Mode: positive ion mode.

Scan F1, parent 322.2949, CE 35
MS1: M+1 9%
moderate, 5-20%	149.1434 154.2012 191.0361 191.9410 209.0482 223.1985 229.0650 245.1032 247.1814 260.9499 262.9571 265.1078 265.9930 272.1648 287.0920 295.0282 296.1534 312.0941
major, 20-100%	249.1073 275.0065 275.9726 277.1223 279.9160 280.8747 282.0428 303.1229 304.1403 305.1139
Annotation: Best ion formula, uncertain: C17H40NO4+. The call may need more than this one scan. Much of the strong signal is not assigned to this ion. Observed at 31.3 min.

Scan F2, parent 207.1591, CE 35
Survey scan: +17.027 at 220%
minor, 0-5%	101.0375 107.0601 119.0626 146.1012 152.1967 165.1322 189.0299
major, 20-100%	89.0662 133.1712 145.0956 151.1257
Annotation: Best ion formula, uncertain: C10H23O4+. This scan alone may not settle the call. Much of the strong signal is not assigned to this ion. Observed at 16.2 min.

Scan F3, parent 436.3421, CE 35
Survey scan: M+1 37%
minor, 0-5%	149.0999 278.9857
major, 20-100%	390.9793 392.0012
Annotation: Best ion formula, uncertain: C26H46NO4+. Much of the strong signal is not assigned to this ion. Observed at 32.6 min.

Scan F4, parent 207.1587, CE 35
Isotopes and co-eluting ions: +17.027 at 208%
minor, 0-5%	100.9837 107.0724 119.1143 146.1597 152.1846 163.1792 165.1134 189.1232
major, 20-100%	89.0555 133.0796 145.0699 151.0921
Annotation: Best ion formula, uncertain: C10H23O4+. The call may need more than this one scan. Much of the strong signal is not assigned to this ion. Observed at 19.2 min.

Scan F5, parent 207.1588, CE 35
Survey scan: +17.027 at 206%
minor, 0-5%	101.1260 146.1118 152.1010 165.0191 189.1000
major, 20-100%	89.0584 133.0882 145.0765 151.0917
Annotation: Best ion formula, uncertain: C10H23O4+. The call may need more than this one scan. Much of the strong signal is not assigned to this ion. Observed at 20.0 min.

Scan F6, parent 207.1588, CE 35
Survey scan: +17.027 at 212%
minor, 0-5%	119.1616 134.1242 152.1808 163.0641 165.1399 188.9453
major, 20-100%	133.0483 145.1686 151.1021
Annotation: Best ion formula, uncertain: C10H23O4+. This scan alone may not settle the call. Much of the strong signal is not assigned to this ion. Observed at 16.2 min.

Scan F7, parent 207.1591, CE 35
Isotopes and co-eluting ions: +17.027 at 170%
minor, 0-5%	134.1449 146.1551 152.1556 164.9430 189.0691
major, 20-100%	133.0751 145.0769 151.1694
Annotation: Best ion formula, uncertain: C10H23O4+. This scan alone may not settle the call. Observed at 16.3 min.

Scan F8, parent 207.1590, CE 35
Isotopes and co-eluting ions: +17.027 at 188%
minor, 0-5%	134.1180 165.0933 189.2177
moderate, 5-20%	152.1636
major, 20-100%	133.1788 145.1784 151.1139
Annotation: Best ion formula, uncertain: C10H23O4+. This scan alone may not settle the call. Much of the strong signal is not assigned to this ion. Observed at 16.2 min.

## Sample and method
MS platform: LTQ-FT (Thermo Fisher Scientific)
Run details: blank or medium control
Project: Lotus japonicus flower metabolite analysis
Accession: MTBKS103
